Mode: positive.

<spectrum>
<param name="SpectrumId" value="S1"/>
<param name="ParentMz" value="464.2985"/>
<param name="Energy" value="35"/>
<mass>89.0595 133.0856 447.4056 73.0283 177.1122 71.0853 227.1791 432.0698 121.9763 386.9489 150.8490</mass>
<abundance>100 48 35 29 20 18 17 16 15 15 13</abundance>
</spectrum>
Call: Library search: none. Formula: undetermined. The spectrum may be mixed. tR 3.0 min.

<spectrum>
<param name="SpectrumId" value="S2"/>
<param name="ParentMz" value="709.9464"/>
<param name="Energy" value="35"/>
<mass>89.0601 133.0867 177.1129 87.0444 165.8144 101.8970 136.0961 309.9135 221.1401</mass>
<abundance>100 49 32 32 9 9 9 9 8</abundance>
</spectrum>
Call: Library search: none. Formula: undetermined. The spectrum may be mixed. tR 3.1 min.

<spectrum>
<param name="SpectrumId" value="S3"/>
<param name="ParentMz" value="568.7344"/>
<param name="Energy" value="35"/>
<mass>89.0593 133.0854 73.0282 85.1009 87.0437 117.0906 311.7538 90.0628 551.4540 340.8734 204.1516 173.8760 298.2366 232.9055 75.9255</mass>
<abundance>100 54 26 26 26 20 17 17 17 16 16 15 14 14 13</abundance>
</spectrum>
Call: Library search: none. Formula: undetermined. The spectrum may be mixed. tR 2.9 min.

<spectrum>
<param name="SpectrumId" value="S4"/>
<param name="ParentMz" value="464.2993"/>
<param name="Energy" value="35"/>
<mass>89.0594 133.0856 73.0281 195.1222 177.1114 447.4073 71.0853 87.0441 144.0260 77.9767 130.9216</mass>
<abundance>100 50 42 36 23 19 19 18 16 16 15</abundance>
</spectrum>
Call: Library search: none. Formula candidates: C26H42NO6+ (73% of fragment height). The spectrum may be mixed. tR 3.0 min.

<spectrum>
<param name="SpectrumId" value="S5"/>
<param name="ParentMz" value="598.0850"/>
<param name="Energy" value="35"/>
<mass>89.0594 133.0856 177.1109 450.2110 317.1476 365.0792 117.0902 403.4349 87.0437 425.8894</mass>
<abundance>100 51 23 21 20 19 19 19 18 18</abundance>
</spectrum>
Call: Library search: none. Formula: undetermined. The spectrum may be mixed. tR 3.0 min.

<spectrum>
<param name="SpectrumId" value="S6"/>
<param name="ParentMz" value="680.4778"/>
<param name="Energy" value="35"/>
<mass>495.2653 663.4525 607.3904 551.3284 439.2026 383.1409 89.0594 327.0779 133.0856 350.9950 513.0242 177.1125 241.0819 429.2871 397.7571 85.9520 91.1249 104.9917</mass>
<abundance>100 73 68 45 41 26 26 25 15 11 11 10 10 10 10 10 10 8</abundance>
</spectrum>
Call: C42H67NO4P+; most likely C42H63O4P as [M+NH4]+. No structure assigned. tR 3.0 min.
Fragment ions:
- m/z 383.1409 C22H24O4P+
- m/z 439.2026 C26H32O4P+
- m/z 495.2653 C30H40O4P+ (C12H27N lost)
- m/z 551.3284 C34H48O4P+ (C8H19N lost)
- m/z 607.3904 C38H56O4P+ (C4H11N lost)
- m/z 663.4525 C42H64O4P+ (NH3 lost)
Possible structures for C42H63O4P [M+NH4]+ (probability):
- Tris(2,4-di-tert-butylphenyl)phosphate, CC(C)(C)c1ccc(OP(=O)(Oc2ccc(C(C)(C)C)cc2C(C)(C)C)Oc2ccc(C(C)(C)C)cc2C(C)(C)C)c(C(C)(C)C)c1 30%
- not listed 70%

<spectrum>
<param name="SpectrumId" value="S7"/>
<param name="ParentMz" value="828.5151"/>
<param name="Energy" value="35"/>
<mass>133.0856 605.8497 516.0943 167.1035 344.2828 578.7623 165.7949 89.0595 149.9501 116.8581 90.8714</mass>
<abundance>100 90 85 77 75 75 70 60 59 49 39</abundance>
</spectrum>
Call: Ion formula probably C36H78NO19+. A better scan would help confirm this. Some main peaks are unassigned, so the spectrum may be mixed. tR 2.9 min.

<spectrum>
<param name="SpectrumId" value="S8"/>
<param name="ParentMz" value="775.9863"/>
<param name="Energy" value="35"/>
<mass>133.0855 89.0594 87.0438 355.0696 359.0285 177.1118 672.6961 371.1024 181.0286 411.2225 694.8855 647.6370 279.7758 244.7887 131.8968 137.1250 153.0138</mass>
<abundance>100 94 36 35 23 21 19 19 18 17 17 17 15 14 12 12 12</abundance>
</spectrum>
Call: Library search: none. Formula: undetermined. The spectrum may be mixed. tR 2.9 min.

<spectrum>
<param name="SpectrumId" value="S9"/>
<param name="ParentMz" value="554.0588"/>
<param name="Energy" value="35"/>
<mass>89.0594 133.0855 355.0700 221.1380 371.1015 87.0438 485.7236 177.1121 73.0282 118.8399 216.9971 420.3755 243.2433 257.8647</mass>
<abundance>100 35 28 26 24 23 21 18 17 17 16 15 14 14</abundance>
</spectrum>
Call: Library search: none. Formula: undetermined. The spectrum may be mixed. tR 3.0 min.

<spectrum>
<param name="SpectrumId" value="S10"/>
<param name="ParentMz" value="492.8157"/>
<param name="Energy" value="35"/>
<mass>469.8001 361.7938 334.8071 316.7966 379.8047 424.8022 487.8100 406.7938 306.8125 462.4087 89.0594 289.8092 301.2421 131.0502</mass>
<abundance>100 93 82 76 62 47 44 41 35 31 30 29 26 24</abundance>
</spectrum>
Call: Likely inorganic or metal-containing ion. tR 2.9 min.

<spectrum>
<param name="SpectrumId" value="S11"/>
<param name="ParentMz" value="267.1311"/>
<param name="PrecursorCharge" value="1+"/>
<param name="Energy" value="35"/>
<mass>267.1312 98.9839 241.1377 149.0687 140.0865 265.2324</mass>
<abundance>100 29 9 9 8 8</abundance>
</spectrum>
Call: Ion formula probably C11H20N2NaO4+. A better scan would help confirm this. tR 2.9 min.
Fragment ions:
- m/z 149.0687 C6H10N2NaO+ (C5H10O3 lost)
- m/z 267.1312 C11H20N2NaO4+ precursor

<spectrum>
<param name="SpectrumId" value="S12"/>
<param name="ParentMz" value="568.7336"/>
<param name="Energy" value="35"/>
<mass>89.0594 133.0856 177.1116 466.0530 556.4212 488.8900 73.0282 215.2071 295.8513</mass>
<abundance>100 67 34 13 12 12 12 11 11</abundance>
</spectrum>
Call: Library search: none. Formula: undetermined. The spectrum may be mixed. tR 3.0 min.

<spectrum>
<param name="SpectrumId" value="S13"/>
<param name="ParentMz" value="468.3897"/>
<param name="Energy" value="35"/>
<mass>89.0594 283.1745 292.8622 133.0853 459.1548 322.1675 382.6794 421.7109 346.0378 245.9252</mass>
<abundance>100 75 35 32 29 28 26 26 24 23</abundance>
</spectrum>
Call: Ion formula probably C24H54NO7+. tR 3.0 min.
Fragment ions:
- m/z 283.1745 C12H27O7+ (C12H27N lost)
Possible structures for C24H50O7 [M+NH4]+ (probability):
- Hexaethylene glycol monododecyl ether, CCCCCCCCCCCCOCCOCCOCCOCCOCCOCCO 39%
- not listed 61%

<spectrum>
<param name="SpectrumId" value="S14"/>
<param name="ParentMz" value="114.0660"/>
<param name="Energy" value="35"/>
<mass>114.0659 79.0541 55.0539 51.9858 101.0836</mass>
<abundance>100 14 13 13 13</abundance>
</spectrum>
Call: Ion formula probably C4H8N3O+. Possibly formed in the source. tR 3.0 min.

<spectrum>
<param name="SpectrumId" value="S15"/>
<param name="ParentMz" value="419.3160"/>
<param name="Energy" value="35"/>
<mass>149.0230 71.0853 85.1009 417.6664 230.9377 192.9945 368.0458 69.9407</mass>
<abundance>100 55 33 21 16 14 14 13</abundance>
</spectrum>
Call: Likely Diisononyl phthalate, CC(C)CCCCCCOC(=O)c1ccccc1C(=O)OCCCCCCC(C)C or a close isomer (C26H42O4, [M+H]+). tR 3.0 min.
Fragment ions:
- m/z 71.0853 C5H11+
- m/z 85.1009 C6H13+
- m/z 149.0230 C8H5O3+
Possible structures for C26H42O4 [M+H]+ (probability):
- Diisononyl phthalate, CC(C)CCCCCCOC(=O)c1ccccc1C(=O)OCCCCCCC(C)C 20%
- Bis(3,5,5-trimethylhexyl) phthalate, CC(CCOC(=O)c1ccccc1C(=O)OCCC(C)CC(C)(C)C)CC(C)(C)C 9%
- bis(2,4-dimethylheptyl) benzene-1,2-dicarboxylate, CCCC(C)CC(C)COC(=O)c1ccccc1C(=O)OCC(C)CC(C)CCC 5%
- Dinonyl phthalate, CCCCCCCCCOC(=O)c1ccccc1C(=O)OCCCCCCCCC 4%
- not listed 62%

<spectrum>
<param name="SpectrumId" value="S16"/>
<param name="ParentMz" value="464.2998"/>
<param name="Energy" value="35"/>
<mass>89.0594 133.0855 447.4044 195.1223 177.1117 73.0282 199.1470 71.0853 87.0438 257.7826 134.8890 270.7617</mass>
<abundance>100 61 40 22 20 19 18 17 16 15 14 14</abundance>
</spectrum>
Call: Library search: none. Formula: undetermined. The spectrum may be mixed. tR 2.9 min.

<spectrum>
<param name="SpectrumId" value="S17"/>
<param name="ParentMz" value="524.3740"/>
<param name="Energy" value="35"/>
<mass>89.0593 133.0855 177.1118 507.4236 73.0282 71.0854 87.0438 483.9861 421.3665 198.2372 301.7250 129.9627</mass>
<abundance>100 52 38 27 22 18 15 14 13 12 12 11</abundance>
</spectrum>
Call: The ion is C26H55NO7P+. Class: Glycerophospholipids. A better scan would help confirm this. The spectrum may be mixed. tR 3.0 min.
Fragment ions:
- m/z 71.0854 C5H11+
- m/z 73.0282 C3H5O2+
- m/z 87.0438 C4H7O2+

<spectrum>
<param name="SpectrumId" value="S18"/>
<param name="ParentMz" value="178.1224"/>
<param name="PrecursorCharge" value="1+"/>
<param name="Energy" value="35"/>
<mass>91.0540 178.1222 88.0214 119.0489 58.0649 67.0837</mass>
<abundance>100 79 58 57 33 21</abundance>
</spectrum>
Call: C11H16NO+; most likely C11H15NO as [M+H]+. No structure assigned. tR 3.1 min.
Fragment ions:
- m/z 58.0649 C3H8N+ (C8H8O lost)
- m/z 91.0540 C7H7+ (C4H9NO lost)
- m/z 119.0489 C8H7O+ (C3H9N lost)
- m/z 178.1222 C11H16NO+ precursor

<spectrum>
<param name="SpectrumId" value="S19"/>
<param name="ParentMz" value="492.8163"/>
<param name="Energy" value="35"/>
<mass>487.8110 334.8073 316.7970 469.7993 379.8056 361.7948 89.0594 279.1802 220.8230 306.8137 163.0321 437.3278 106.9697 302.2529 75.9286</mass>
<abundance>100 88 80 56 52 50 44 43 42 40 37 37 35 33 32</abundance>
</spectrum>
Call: Likely inorganic or metal-containing ion. tR 3.1 min.

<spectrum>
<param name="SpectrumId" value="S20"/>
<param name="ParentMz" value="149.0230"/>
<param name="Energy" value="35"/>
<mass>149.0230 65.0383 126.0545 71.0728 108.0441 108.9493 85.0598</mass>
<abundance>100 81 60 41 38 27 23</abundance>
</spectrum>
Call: Ion formula probably C8H5O3+. Possibly formed in the source. Some main peaks are unassigned, so the spectrum may be mixed. tR 3.0 min.

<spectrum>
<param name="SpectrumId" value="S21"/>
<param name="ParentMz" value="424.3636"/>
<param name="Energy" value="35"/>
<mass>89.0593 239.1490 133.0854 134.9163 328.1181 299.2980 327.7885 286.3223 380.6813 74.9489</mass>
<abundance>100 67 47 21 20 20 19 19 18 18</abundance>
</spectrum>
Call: [M+NH4]+ of C22H46O6; a weak lead is Laureth-5, CCCCCCCCCCCCOCCOCCOCCOCCOCCO or something close to it. tR 2.9 min.
Fragment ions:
- m/z 239.1490 C10H23O6+ (C12H27N lost)
Possible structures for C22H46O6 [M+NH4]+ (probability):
- Laureth-5, CCCCCCCCCCCCOCCOCCOCCOCCOCCO 65%
- not listed 35%

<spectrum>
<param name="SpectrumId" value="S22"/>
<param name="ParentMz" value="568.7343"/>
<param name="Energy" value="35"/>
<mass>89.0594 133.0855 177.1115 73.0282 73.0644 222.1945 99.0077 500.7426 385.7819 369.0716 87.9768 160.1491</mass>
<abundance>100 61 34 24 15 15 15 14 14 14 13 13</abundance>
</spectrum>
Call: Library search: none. Formula: undetermined. The spectrum may be mixed. tR 3.0 min.

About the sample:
Mass spectrometer: Obitrap ID-X Tribrid
Study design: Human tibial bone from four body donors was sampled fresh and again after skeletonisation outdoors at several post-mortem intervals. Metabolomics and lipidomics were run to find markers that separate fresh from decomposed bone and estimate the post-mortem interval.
Run type: blank
Method: HILIC, positive ESI, metabolomics
Study: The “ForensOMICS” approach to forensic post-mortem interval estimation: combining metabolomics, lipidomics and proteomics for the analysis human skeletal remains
